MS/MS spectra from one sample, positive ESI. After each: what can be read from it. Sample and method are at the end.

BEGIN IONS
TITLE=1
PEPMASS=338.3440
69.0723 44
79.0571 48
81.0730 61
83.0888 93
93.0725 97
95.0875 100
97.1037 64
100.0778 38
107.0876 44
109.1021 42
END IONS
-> Composition C22H44NO+; not identified further. This scan alone may not settle the call. Some main peaks are unassigned, so the spectrum may be mixed. RT 634 s.

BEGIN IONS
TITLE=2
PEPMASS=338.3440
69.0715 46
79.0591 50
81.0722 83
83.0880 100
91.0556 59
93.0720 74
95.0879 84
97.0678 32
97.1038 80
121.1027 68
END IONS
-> Ion C22H44NO+, likely [M+H]+ of C22H43NO; structure open. Some main peaks are unassigned, so the spectrum may be mixed. RT 621 s.

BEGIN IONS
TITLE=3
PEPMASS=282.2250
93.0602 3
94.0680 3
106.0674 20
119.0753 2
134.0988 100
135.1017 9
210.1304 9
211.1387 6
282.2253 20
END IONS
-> Best ion formula, uncertain: C20H28N+. This scan alone may not settle the call. Some main peaks are unassigned, so the spectrum may be mixed. RT 624 s.

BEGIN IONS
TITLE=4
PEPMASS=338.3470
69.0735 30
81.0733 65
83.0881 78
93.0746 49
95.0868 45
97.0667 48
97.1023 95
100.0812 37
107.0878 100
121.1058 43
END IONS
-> By mass alone: 97.1023 C7H13+, 95.0868 C7H11+. Formula: undetermined. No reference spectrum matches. RT 615 s.

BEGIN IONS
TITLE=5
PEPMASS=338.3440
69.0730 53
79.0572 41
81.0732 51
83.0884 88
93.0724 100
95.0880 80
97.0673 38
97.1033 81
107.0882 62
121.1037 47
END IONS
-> Composition C22H44NO+; not identified further. This scan alone may not settle the call. Some main peaks are unassigned, so the spectrum may be mixed. RT 637 s.

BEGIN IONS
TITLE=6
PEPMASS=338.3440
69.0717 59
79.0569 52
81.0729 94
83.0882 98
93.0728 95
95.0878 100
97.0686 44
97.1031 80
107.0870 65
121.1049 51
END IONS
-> Composition C22H44NO+; not identified further. Some main peaks are unassigned, so the spectrum may be mixed. RT 636 s.

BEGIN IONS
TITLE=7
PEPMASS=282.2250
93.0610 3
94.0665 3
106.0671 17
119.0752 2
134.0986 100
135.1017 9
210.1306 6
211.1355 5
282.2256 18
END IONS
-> Best ion formula, uncertain: C20H28N+. This scan alone may not settle the call. Some main peaks are unassigned, so the spectrum may be mixed. RT 623 s.

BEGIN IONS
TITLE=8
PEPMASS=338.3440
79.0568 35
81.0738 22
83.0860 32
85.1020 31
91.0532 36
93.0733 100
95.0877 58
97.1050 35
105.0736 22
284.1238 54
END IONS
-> Best ion formula, uncertain: C22H44NO+. Some main peaks are unassigned, so the spectrum may be mixed. RT 607 s.

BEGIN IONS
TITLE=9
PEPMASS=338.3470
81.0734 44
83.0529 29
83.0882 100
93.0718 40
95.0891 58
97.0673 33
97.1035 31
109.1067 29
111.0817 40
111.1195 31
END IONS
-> By mass alone: 111.0817 C7H11O+. Formula: undetermined. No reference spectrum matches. RT 615 s.

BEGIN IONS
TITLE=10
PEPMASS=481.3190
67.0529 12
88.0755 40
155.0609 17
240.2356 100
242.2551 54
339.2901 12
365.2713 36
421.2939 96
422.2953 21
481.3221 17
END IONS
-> Best ion formula, uncertain: C25H46NaO7+. This scan alone may not settle the call. RT 597 s.

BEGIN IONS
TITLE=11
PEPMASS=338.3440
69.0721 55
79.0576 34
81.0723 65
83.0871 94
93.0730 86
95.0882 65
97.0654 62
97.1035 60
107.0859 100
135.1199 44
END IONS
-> Composition C22H44NO+; not identified further. Some main peaks are unassigned, so the spectrum may be mixed. RT 618 s.

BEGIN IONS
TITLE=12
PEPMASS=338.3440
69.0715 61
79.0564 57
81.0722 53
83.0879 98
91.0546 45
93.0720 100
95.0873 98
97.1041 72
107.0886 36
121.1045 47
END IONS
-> Composition C22H44NO+; not identified further. This scan alone may not settle the call. Some main peaks are unassigned, so the spectrum may be mixed. RT 630 s.

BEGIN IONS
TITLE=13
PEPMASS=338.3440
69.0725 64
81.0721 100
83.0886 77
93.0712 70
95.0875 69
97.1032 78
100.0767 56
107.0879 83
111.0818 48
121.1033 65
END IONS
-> Composition C22H44NO+; not identified further. This scan alone may not settle the call. Some main peaks are unassigned, so the spectrum may be mixed. RT 632 s.

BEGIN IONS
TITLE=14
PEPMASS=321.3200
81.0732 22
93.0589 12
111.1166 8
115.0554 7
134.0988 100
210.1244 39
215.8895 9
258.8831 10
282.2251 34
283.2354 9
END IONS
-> By mass alone: 115.0554 C9H7+. Formula: undetermined. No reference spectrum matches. RT 629 s.

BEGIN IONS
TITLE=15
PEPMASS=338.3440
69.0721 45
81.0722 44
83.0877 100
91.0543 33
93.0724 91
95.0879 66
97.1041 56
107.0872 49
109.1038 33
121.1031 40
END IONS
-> Composition C22H44NO+; not identified further. This scan alone may not settle the call. Some main peaks are unassigned, so the spectrum may be mixed. RT 631 s.

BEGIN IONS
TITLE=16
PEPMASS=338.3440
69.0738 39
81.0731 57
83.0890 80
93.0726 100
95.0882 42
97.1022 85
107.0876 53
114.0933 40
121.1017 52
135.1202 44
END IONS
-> Composition C22H44NO+; not identified further. This scan alone may not settle the call. Some main peaks are unassigned, so the spectrum may be mixed. RT 626 s.

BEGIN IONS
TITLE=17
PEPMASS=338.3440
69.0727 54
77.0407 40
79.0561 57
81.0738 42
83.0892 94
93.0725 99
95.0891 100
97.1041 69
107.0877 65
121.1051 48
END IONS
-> Composition C22H44NO+; not identified further. This scan alone may not settle the call. Some main peaks are unassigned, so the spectrum may be mixed. RT 623 s.

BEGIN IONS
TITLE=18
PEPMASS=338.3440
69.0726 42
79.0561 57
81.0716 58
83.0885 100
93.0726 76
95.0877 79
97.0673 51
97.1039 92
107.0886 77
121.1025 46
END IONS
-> Composition C22H44NO+; not identified further. This scan alone may not settle the call. Some main peaks are unassigned, so the spectrum may be mixed. RT 632 s.

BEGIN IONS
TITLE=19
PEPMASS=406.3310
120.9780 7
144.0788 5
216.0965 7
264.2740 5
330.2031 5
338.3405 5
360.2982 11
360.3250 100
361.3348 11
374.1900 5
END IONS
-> Mass differences fit CH2O2 to 360.3250. Ranked ion formulas (unconfirmed): C20H44N3O5+ (score 0.10, explains 27%). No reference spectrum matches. RT 635 s.

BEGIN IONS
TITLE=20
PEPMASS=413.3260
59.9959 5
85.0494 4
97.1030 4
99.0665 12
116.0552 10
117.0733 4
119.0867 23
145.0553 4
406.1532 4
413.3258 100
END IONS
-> By mass alone: 119.0867 C9H11+, 99.0665 C3H7N4+. Formula: undetermined. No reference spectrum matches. RT 599 s.

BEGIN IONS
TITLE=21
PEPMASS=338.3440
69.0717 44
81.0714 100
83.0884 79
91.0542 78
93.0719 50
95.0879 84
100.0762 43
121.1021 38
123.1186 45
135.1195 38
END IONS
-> Ion C22H44NO+, likely [M+H]+ of C22H43NO; structure open. Some main peaks are unassigned, so the spectrum may be mixed. RT 616 s.

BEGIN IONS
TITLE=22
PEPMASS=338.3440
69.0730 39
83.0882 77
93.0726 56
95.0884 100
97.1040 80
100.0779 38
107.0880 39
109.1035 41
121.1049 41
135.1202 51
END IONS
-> Composition C22H44NO+; not identified further. This scan alone may not settle the call. Some main peaks are unassigned, so the spectrum may be mixed. RT 636 s.

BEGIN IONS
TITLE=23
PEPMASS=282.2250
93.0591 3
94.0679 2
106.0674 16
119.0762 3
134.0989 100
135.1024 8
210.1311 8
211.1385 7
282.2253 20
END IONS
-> Best ion formula, uncertain: C20H28N+. This scan alone may not settle the call. Some main peaks are unassigned, so the spectrum may be mixed. RT 627 s.

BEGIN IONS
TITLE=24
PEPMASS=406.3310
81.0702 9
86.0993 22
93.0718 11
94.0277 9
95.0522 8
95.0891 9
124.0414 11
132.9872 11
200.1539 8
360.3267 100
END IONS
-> By mass alone: 81.0702 C6H9+. Formula: undetermined. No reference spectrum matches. RT 636 s.

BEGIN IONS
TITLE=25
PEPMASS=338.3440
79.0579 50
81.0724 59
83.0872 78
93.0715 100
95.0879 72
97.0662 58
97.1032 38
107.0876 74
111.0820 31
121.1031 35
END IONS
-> Composition C22H44NO+; not identified further. This scan alone may not settle the call. Some main peaks are unassigned, so the spectrum may be mixed. RT 623 s.

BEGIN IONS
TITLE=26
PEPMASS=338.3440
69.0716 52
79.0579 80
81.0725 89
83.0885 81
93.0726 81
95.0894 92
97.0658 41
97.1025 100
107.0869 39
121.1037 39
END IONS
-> Ion C22H44NO+, likely [M+H]+ of C22H43NO; structure open. Some main peaks are unassigned, so the spectrum may be mixed. RT 627 s.

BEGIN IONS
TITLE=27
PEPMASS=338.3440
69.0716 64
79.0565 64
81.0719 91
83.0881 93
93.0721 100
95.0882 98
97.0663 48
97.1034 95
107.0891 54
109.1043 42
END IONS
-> Composition C22H44NO+; not identified further. This scan alone may not settle the call. Some main peaks are unassigned, so the spectrum may be mixed. RT 635 s.

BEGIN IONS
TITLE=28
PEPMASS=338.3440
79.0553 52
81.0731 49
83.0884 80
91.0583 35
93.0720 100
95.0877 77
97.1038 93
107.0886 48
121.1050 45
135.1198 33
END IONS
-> Composition C22H44NO+; not identified further. This scan alone may not settle the call. Some main peaks are unassigned, so the spectrum may be mixed. RT 627 s.

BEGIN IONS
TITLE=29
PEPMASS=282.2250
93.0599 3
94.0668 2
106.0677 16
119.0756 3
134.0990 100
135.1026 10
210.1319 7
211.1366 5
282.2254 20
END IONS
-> Best ion formula, uncertain: C20H28N+. This scan alone may not settle the call. Some main peaks are unassigned, so the spectrum may be mixed. RT 626 s.

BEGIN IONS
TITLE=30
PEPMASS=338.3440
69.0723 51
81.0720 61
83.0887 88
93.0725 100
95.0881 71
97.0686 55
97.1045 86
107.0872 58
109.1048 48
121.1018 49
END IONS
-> Composition C22H44NO+; not identified further. This scan alone may not settle the call. Some main peaks are unassigned, so the spectrum may be mixed. RT 630 s.

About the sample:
Acquired on: Xevo G2 Q-Tof
Preparation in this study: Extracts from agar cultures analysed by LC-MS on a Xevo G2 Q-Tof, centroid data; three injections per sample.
Run type: medium control
Medium: LB
Data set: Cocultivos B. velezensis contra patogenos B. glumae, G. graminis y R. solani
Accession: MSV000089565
